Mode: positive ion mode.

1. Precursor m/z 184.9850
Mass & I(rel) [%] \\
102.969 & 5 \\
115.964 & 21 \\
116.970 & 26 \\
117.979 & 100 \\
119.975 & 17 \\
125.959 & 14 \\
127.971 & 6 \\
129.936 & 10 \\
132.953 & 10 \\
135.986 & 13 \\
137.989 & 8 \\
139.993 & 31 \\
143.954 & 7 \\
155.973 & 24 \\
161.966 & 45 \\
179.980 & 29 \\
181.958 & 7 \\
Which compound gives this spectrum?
Reads as inorganic or metal-containing ion. RT 12.7 min.

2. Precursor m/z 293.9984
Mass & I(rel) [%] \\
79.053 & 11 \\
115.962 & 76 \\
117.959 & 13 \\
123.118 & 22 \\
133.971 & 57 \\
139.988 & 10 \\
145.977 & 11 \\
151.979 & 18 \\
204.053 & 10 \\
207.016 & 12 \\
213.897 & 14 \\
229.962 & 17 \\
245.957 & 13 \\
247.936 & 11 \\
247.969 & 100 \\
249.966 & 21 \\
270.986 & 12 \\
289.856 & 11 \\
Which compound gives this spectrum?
Reads as inorganic or metal-containing ion. RT 12.6 min.

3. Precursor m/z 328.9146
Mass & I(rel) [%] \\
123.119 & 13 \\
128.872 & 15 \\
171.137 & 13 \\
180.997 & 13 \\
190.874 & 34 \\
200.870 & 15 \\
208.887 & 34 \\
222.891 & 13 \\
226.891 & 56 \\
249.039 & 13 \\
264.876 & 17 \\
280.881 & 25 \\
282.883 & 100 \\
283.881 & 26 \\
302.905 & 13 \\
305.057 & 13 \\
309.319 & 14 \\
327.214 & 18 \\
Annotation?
Reads as inorganic or metal-containing ion. RT 12.8 min.

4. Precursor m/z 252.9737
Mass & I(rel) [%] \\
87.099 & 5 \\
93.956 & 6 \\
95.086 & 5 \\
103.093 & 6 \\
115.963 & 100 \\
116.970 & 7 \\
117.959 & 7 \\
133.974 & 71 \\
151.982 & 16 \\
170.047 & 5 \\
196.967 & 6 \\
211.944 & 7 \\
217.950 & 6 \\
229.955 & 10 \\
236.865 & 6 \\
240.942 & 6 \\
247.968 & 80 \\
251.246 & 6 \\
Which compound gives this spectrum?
Reads as inorganic or metal-containing ion. RT 12.6 min.

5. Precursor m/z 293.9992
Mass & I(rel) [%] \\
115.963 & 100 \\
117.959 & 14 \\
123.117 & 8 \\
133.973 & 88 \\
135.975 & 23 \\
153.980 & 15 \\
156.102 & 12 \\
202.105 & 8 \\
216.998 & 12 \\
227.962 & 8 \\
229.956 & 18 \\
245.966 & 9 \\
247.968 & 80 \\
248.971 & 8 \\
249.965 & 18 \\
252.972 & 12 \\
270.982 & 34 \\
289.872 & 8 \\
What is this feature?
Reads as inorganic or metal-containing ion. RT 12.6 min.

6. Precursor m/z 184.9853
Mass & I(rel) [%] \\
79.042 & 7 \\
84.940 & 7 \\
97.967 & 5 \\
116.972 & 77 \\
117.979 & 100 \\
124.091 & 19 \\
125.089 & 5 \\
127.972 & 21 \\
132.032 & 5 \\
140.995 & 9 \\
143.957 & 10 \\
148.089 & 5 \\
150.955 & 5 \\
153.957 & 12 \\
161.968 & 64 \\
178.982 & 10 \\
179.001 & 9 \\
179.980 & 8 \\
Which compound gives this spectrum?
Reads as inorganic or metal-containing ion. RT 12.6 min.

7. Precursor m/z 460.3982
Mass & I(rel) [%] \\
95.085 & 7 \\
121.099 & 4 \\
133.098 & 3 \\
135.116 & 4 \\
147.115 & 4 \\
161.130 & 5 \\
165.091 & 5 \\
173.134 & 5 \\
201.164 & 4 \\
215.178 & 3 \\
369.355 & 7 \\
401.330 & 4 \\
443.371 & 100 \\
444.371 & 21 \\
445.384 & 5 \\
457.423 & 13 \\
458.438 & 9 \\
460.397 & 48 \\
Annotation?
Ion formula probably C30H54NS+. A better scan would help confirm this. RT 11.9 min.

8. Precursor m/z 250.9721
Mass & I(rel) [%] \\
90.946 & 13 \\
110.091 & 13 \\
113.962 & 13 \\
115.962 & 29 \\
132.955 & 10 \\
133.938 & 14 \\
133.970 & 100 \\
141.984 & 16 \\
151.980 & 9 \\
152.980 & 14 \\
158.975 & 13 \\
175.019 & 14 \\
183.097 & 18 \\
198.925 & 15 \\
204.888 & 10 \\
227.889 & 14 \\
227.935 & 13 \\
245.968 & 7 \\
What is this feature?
Reads as inorganic or metal-containing ion. RT 12.5 min.

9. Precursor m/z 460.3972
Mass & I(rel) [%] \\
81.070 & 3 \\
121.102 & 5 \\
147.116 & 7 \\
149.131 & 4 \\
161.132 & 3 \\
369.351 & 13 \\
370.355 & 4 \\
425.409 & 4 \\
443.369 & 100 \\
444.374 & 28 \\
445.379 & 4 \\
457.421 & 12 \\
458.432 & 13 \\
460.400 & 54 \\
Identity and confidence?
Precursor loses NH3 to 443.369. Small ions: 147.116 C11H15+. RT 11.9 min.

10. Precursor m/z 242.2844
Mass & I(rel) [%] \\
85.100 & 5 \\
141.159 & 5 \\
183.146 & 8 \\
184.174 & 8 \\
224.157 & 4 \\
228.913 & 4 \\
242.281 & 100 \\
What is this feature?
Ion formula probably C16H36N+. RT 12.4 min.

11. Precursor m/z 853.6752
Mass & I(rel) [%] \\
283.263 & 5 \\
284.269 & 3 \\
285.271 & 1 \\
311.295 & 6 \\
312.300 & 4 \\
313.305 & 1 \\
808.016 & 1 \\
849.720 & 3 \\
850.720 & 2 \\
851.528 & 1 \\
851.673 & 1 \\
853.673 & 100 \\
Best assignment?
Ion formula probably C48H94NaO10+. Another ion of the same compound would help confirm this. RT 11.9 min.

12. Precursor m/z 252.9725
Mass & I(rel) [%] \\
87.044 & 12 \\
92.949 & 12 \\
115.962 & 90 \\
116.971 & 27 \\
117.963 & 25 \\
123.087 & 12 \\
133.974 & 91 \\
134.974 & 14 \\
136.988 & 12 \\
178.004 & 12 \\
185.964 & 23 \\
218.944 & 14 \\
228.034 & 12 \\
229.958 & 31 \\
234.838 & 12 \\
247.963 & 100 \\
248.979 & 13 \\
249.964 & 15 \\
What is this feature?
Reads as inorganic or metal-containing ion. RT 12.6 min.

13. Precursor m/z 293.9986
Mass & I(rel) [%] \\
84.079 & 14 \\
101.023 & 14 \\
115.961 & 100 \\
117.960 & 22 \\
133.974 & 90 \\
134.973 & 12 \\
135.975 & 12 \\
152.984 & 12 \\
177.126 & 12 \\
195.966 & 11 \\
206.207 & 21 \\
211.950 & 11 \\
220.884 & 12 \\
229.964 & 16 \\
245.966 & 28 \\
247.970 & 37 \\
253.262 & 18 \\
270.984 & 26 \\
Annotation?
Reads as inorganic or metal-containing ion. RT 12.6 min.

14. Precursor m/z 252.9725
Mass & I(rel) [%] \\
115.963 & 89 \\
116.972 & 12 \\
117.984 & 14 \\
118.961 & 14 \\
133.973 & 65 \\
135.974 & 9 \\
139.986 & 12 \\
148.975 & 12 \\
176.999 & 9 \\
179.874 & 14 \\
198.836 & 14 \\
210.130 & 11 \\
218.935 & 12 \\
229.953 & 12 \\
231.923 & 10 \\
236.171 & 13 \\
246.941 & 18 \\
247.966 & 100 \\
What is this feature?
Reads as inorganic or metal-containing ion. RT 12.6 min.

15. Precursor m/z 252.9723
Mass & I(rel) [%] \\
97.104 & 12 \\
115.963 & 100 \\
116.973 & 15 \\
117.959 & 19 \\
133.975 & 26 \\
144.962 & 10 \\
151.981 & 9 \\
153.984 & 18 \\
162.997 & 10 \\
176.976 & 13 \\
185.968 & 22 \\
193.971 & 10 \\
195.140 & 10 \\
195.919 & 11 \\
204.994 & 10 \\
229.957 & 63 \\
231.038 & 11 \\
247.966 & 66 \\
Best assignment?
Reads as inorganic or metal-containing ion. RT 12.6 min.

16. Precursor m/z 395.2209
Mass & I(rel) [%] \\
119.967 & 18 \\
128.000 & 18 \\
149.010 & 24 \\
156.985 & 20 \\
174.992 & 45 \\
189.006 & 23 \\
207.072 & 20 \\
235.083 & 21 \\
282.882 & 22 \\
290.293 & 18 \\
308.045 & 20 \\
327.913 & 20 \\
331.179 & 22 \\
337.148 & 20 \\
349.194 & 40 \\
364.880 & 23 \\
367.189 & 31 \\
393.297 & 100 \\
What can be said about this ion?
Precursor loses C2H4 to 367.189. RT 12.7 min.

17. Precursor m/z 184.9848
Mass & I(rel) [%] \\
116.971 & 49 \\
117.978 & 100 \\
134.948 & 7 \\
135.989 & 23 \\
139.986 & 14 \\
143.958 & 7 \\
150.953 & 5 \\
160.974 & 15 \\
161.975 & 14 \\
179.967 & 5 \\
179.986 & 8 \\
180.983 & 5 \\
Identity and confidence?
Reads as inorganic or metal-containing ion. RT 12.7 min.

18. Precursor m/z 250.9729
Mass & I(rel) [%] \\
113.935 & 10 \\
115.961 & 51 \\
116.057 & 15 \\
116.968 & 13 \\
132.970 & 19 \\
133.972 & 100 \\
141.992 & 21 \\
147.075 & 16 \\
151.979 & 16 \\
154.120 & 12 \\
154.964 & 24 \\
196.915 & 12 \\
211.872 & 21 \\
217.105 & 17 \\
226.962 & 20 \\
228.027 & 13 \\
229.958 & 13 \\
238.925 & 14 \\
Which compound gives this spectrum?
Reads as inorganic or metal-containing ion. RT 12.6 min.

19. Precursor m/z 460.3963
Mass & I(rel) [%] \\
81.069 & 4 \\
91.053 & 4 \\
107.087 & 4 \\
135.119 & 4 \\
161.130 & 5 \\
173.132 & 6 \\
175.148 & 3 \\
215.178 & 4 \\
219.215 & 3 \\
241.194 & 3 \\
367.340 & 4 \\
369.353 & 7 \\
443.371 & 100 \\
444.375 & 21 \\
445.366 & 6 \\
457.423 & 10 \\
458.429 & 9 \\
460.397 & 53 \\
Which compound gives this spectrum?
Ion formula probably C30H54NS+. A better scan would help confirm this. RT 11.9 min.

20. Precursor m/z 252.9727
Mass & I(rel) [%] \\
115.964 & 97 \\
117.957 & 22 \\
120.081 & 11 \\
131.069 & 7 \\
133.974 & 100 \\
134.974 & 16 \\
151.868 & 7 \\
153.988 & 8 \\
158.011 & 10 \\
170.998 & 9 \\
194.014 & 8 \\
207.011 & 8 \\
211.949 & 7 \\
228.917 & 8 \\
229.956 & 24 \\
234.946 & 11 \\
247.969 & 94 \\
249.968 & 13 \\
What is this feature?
Reads as inorganic or metal-containing ion. RT 12.7 min.

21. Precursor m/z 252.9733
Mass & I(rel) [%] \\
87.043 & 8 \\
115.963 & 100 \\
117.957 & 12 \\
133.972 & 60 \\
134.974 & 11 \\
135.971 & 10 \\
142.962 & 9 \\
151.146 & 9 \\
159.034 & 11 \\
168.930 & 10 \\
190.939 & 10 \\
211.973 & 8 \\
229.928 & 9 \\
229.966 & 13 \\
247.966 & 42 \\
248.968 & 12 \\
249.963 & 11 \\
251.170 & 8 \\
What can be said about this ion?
Reads as inorganic or metal-containing ion. RT 12.7 min.

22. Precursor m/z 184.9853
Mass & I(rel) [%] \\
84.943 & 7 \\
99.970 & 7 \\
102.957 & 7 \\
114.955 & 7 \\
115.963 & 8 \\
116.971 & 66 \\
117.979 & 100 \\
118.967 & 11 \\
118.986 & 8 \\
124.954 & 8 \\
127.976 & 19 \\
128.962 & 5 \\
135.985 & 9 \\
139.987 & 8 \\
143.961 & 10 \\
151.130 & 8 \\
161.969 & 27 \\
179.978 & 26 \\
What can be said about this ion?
Reads as inorganic or metal-containing ion. RT 12.6 min.

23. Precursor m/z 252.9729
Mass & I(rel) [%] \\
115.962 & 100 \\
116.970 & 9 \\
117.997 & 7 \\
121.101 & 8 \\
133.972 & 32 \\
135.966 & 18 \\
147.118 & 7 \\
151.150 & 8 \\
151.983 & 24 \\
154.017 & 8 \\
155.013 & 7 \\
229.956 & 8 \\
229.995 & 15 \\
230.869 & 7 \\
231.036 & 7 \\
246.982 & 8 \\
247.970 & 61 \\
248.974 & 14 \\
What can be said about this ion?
Reads as inorganic or metal-containing ion. RT 12.7 min.

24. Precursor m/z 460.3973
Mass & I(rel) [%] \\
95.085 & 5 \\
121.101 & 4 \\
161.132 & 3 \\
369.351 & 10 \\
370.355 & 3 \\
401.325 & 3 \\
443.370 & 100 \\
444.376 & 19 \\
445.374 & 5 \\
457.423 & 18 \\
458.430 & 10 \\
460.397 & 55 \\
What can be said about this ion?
Ion formula probably C30H54NS+. A better scan would help confirm this. RT 11.9 min.

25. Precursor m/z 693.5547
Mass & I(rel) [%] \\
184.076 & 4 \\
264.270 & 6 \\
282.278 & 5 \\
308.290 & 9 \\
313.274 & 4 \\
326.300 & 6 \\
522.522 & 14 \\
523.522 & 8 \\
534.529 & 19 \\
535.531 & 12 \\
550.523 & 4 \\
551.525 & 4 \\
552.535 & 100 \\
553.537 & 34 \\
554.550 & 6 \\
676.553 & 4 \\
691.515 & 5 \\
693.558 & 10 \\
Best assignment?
Fragments: 522.522 C34H68NO2+, 282.278 C18H36NO+. Likely the lipid PE-Cer 35:0;O3 (C37H77N2O7P, [M+H]+). RT 11.8 min.

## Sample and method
Organism or sample type: Homo sapiens
Instrument: maXis
Study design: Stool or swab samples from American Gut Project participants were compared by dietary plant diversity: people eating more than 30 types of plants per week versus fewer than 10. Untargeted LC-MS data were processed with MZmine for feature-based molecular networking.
This injection: method: maXis QTOF LC-MS
Title: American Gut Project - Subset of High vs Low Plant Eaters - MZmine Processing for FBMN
